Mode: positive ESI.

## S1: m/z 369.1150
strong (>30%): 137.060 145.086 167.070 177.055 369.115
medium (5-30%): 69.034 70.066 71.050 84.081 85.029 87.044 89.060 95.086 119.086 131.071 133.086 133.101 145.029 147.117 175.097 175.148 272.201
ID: By mass alone: 147.117 C11H15+, 133.101 C10H13+, 119.086 C9H11+, 95.086 C7H11+, 89.060 C4H9O2+, 87.044 C4H7O2+, 85.029 C4H5O2+, 84.081 C5H10N+, 71.050 C4H7O+, 70.066 C4H8N+, 69.034 C4H5O+. Often a marker: 89.060 (polyethylene glycol unit), 70.066 (proline immonium); isomers are possible. Candidate ion formulas, none certain: C13H25N2O6S2+ (score 0.09, explains 96%). Elutes at 1.7 min.

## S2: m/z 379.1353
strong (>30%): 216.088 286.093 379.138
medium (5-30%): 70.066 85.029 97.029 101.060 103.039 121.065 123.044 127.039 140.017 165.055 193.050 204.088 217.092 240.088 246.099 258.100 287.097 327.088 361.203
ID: Candidate ion formulas, none certain: C14H23N2O10+ (score 0.52, explains 85%). Under C14H23N2O10+: peaks explained: 286.093 C12H16NO7+, 240.088 C11H14NO5+, 204.088 C8H14NO5+, 193.050 C10H9O4+, 165.055 C9H9O3+, 127.039 C6H7O3+, 123.044 C7H7O2+, 121.065 C8H9O+, 103.039 C4H7O3+, 101.060 C5H9O2+, 97.029 C5H5O2+, 85.029 C4H5O2+, 70.066 C4H8N+. Elutes at 1.6 min.

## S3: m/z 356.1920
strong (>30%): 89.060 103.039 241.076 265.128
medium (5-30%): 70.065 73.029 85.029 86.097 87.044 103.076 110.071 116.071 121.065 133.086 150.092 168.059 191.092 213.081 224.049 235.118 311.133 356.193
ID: Tentative composition C14H30NO9+. This scan alone may not settle the call. (p = 0.73). Elutes at 1.6 min.
Annotated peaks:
  73.029 = C3H5O2+
  85.029 = C4H5O2+
  87.044 = C4H7O2+
  89.060 = C4H9O2+
  103.039 = C4H7O3+
  103.076 = C5H11O2+
  121.065 = C8H9O+
  133.086 = C6H13O3+
  150.092 = C9H12NO+
  191.092 = C8H15O5+
  235.118 = C10H19O6+
  265.128 = C11H21O7+
  311.133 = C12H23O9+
  356.193 = precursor

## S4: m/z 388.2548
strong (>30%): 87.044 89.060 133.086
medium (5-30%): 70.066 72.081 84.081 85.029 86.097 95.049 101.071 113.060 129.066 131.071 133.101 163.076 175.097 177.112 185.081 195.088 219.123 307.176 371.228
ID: [M+NH4]+ of C16H34O9; best candidate, uncertain: Octaethylene glycol, OCCOCCOCCOCCOCCOCCOCCOCCO. (p = 0.62). Elutes at 1.6 min.
Annotated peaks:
  85.029 = C4H5O2+
  87.044 = C4H7O2+
  89.060 = C4H9O2+
  95.049 = C6H7O+
  113.060 = C6H9O2+
  131.071 = C6H11O3+
  133.086 = C6H13O3+
  133.101 = C10H13+
  163.076 = C10H11O2+
  175.097 = C8H15O4+
  177.112 = C8H17O4+
  185.081 = C9H13O4+
  307.176 = C14H27O7+
  371.228 = C16H35O9+
Possible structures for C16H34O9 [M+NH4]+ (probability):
  Octaethylene glycol, OCCOCCOCCOCCOCCOCCOCCOCCO (0.62)
  other (0.38)

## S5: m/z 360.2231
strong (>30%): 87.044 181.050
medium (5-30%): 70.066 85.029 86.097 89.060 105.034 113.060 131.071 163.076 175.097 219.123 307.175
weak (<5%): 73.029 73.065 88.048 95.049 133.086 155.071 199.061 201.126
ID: Tentative composition C14H34NO9+. (p = 0.58). Elutes at 1.7 min.
Annotated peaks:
  85.029 = C4H5O2+
  87.044 = C4H7O2+
  89.060 = C4H9O2+
  105.034 = C7H5O+
  113.060 = C6H9O2+
  131.071 = C6H11O3+
  155.071 = C8H11O3+
  163.076 = C10H11O2+
  175.097 = C8H15O4+
  181.050 = C9H9O4+
  307.175 = C14H27O7+

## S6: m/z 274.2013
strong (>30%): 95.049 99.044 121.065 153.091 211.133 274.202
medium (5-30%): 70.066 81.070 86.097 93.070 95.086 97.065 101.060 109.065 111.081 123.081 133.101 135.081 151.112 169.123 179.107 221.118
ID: Tentative composition C14H28NO4+. (p = 0.69). Elutes at 1.7 min.
Annotated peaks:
  81.070 = C6H9+
  93.070 = C7H9+
  95.049 = C6H7O+
  95.086 = C7H11+
  97.065 = C6H9O+
  99.044 = C5H7O2+
  101.060 = C5H9O2+
  109.065 = C7H9O+
  111.081 = C7H11O+
  121.065 = C8H9O+
  123.081 = C8H11O+
  133.101 = C10H13+
  135.081 = C9H11O+
  169.123 = C10H17O2+
  179.107 = C11H15O2+
  211.133 = C12H19O3+
  274.202 = precursor

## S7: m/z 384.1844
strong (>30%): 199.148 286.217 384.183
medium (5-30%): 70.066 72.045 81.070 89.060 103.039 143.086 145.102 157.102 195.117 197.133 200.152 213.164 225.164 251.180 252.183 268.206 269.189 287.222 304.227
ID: Ion C19H30NO5S+, likely [M+H]+ of C19H29NO5S; structure open. Likely class: Steroids and steroid derivatives. (p = 0.85). Elutes at 1.8 min.
Annotated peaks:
  70.066 = C4H8N+
  72.045 = C3H6NO+
  81.070 = C6H9+
  103.039 = C4H7O3+
  143.086 = C11H11+
  145.102 = C11H13+
  157.102 = C12H13+
  195.117 = C15H15+
  197.133 = C15H17+
  199.148 = C15H19+
  213.164 = C16H21+
  225.164 = C17H21+
  286.217 = C19H28NO+
  304.227 = C19H30NO2+
  384.183 = precursor

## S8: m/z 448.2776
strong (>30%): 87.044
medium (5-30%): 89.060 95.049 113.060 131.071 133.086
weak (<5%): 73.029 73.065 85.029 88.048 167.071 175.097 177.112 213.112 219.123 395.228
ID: Tentative composition C18H42NO11+. (p = 0.66). Elutes at 1.8 min.
Annotated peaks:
  73.029 = C3H5O2+
  85.029 = C4H5O2+
  87.044 = C4H7O2+
  89.060 = C4H9O2+
  95.049 = C6H7O+
  113.060 = C6H9O2+
  131.071 = C6H11O3+
  133.086 = C6H13O3+
  175.097 = C8H15O4+
  213.112 = C11H17O4+
  219.123 = C10H19O5+

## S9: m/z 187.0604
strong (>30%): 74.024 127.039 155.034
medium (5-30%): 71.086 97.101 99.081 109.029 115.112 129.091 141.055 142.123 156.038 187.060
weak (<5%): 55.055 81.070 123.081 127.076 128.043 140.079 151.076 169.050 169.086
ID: Ion C8H11O5+, likely [M+H]+ of C8H10O5; structure open. (p = 0.87). Elutes at 1.6 min.
Annotated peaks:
  71.086 = C5H11+
  99.081 = C6H11O+
  109.029 = C6H5O2+
  127.039 = C6H7O3+
  141.055 = C7H9O3+
  155.034 = C7H7O4+
  187.060 = precursor

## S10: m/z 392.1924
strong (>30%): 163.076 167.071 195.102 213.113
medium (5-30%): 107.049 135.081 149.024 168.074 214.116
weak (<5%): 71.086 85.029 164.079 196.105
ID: Tentatively Dihydrosyringin, COc1cc(CCCO)cc(OC)c1OC1OC(CO)C(O)C(O)C1O or a related isomer (C17H26O9, [M+NH4]+). Likely class: Organooxygen compounds. (p = 0.62). Elutes at 1.7 min.
Annotated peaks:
  85.029 = C4H5O2+
  107.049 = C7H7O+
  135.081 = C9H11O+
  149.024 = C8H5O3+
  163.076 = C10H11O2+
  167.071 = C9H11O3+
  195.102 = C11H15O3+
  213.113 = C11H17O4+
Possible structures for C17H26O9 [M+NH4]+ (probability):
  Dihydrosyringin, COc1cc(CCCO)cc(OC)c1OC1OC(CO)C(O)C(O)C1O (0.62)
  other (0.38)

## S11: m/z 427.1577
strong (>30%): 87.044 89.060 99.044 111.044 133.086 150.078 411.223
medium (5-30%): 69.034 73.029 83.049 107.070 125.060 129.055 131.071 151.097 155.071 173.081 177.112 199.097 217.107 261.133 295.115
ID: Ion C16H23N6O8+, likely [M+H]+ of C16H22N6O8; structure open. Likely class: Purine nucleosides. This scan alone may not settle the call. (p = 0.80). Elutes at 1.8 min.
Annotated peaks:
  69.034 = C4H5O+
  73.029 = C3H5O2+
  83.049 = C5H7O+
  87.044 = C4H7O2+
  89.060 = C4H9O2+
  99.044 = C5H7O2+
  107.070 = C4H11O3+
  111.044 = C6H7O2+
  125.060 = C7H9O2+
  129.055 = C6H9O3+
  131.071 = C6H11O3+
  133.086 = C6H13O3+
  150.078 = C6H8N5+
  151.097 = C6H15O4+
  155.071 = C8H11O3+
  173.081 = C8H13O4+
  177.112 = C8H17O4+
  199.097 = C10H15O4+
  217.107 = C10H17O5+
  295.115 = C11H15N6O4+
Possible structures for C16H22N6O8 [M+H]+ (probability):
  CC(O)C(NC(=O)N(C)c1ncnc2c1ncn2C1OC(CO)C(O)C1O)C(=O)O (0.36)
  other (0.64)

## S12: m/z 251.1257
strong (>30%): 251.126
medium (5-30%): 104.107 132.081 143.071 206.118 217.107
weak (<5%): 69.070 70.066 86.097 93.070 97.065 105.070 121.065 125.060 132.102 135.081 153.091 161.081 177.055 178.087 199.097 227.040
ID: Tentative composition C12H20NaO4+. Elutes at 1.7 min.

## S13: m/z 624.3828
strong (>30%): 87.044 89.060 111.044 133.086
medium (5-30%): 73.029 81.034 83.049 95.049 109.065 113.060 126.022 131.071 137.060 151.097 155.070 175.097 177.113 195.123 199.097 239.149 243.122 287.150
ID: By mass alone: 131.071 C6H11O3+, 89.060 C4H9O2+, 87.044 C4H7O2+, 83.049 C5H7O+, 73.029 C3H5O2+. Often a marker: 89.060 (polyethylene glycol unit); isomers are possible. Elutes at 1.8 min.

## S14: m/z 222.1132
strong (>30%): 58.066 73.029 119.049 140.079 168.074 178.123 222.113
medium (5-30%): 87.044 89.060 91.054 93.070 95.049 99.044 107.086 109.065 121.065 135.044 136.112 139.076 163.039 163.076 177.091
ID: Tentative composition C12H16NO3+. (p = 0.84). Elutes at 1.6 min.
Annotated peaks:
  58.066 = C3H8N+
  73.029 = C3H5O2+
  87.044 = C4H7O2+
  91.054 = C7H7+
  93.070 = C7H9+
  95.049 = C6H7O+
  99.044 = C5H7O2+
  107.086 = C8H11+
  109.065 = C7H9O+
  119.049 = C8H7O+
  121.065 = C8H9O+
  135.044 = C8H7O2+
  136.112 = C9H14N+
  139.076 = C8H11O2+
  163.039 = C9H7O3+
  163.076 = C10H11O2+
  177.091 = C11H13O2+
  178.123 = C11H16NO+
  222.113 = precursor
Possible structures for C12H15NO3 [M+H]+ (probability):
  Metaxalone, Cc1cc(C)cc(OCC2CN=C(O)O2)c1 (0.26)
  other (0.74)

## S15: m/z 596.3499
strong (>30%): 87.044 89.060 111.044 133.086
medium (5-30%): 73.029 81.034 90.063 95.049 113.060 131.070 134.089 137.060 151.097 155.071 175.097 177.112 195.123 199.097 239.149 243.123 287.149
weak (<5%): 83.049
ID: By mass alone: 89.060 C4H9O2+, 87.044 C4H7O2+, 81.034 C5H5O+, 73.029 C3H5O2+. Often a marker: 89.060 (polyethylene glycol unit); isomers are possible. Elutes at 1.8 min.

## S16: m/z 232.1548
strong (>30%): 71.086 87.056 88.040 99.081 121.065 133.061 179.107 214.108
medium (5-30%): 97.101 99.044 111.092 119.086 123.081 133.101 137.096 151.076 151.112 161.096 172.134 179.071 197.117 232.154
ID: Tentative composition C11H22NO4+. (p = 0.55). Elutes at 1.8 min.
Annotated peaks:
  71.086 = C5H11+
  97.101 = C7H13+
  99.044 = C5H7O2+
  99.081 = C6H11O+
  119.086 = C9H11+
  121.065 = C8H9O+
  123.081 = C8H11O+
  133.101 = C10H13+
  137.096 = C9H13O+
  151.076 = C9H11O2+
  151.112 = C10H15O+
  161.096 = C11H13O+
  172.134 = C9H18NO2+
  179.107 = C11H15O2+
  197.117 = C11H17O3+
  232.154 = precursor

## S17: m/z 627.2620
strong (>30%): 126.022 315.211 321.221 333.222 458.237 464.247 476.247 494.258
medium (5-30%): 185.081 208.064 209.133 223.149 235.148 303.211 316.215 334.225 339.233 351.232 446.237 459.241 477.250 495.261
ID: Ion C26H47N2O11S2+, likely [M+NH4]+ of C26H43NO11S2; structure open. (p = 0.81). Elutes at 1.6 min.
Annotated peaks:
  126.022 = C2H8NO3S+
  185.081 = C9H13O4+
  208.064 = C7H14NO4S+
  476.247 = C22H38NO10+
  494.258 = C22H40NO11+

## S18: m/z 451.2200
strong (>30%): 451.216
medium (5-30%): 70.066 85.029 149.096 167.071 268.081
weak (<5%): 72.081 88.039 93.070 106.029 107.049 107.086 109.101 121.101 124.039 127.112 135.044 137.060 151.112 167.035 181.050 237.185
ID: By mass alone: 121.101 C9H13+, 109.101 C8H13+, 107.086 C8H11+, 93.070 C7H9+, 88.039 C3H6NO2+, 85.029 C4H5O2+, 72.081 C4H10N+, 70.066 C4H8N+. Often a marker: 70.066 (proline immonium); isomers are possible. Elutes at 1.7 min.

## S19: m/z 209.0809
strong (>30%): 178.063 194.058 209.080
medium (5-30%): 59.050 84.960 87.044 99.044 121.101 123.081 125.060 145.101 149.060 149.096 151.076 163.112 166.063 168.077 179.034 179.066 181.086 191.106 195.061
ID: Tentative composition C11H13O4+. (p = 0.88). Elutes at 1.7 min.
Annotated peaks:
  59.050 = C3H7O+
  87.044 = C4H7O2+
  99.044 = C5H7O2+
  121.101 = C9H13+
  123.081 = C8H11O+
  125.060 = C7H9O2+
  149.060 = C9H9O2+
  151.076 = C9H11O2+
  166.063 = C9H10O3+•
  178.063 = C10H10O3+•
  179.034 = C9H7O4+
  181.086 = C10H13O3+
  194.058 = C10H10O4+•
  209.080 = precursor

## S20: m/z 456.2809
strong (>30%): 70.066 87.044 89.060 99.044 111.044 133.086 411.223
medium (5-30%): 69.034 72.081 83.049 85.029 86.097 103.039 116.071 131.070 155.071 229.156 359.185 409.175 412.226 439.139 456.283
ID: Mass differences fit C2H7N to 411.223. By mass alone: 155.071 C8H11O3+, 116.071 C5H10NO2+, 103.039 C4H7O3+, 89.060 C4H9O2+, 87.044 C4H7O2+, 86.097 C5H12N+, 85.029 C4H5O2+, 72.081 C4H10N+, 70.066 C4H8N+, 69.034 C4H5O+. Often a marker: 89.060 (polyethylene glycol unit), 70.066 (proline immonium); isomers are possible. Candidate ion formulas, none certain: C20H42NO10+ (score 0.34, explains 80%). Elutes at 1.8 min.

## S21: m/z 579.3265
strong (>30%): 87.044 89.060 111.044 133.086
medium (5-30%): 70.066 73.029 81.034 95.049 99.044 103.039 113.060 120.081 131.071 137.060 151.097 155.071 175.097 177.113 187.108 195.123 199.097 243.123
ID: By mass alone: 131.071 C6H11O3+, 120.081 C8H10N+, 103.039 C4H7O3+, 89.060 C4H9O2+, 87.044 C4H7O2+, 73.029 C3H5O2+, 70.066 C4H8N+. Often a marker: 120.081 (phenylalanine immonium), 89.060 (polyethylene glycol unit); isomers are possible. Elutes at 1.8 min.

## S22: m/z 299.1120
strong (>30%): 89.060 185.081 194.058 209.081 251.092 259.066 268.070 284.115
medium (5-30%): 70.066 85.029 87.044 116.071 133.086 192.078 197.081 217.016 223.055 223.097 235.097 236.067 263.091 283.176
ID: Mass differences fit CH5N to 268.070, 2 H2O to 263.091, CH2O2 + H2O to 235.097. By mass alone: 116.071 C5H10NO2+, 89.060 C4H9O2+, 87.044 C4H7O2+, 85.029 C4H5O2+, 70.066 C4H8N+. Often a marker: 89.060 (polyethylene glycol unit), 70.066 (proline immonium); isomers are possible. Elutes at 1.7 min.

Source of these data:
Source: Homo sapiens
Mass spectrometer: Q Exactive
Sample: time: day 5; method: C18 reverse phase, positive ESI, Q Exactive; material: feces; extract: ethanol-water (9:1)
